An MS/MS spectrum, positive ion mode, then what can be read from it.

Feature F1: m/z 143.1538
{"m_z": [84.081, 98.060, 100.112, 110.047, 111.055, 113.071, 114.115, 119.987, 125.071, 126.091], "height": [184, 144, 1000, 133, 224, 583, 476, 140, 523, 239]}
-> Likely formula C8H18N2 ([M+H]+, ion C8H19N2+). Elutes at 0.3 min.

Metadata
Source: Homo sapiens
Mass spectrometer: Q Exactive
Clinical group: no disease reported
Method: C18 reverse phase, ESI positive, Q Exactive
Extract: methanol-water (1:1)
Material: tooth powder
Dataset: phase2 1000 teeth
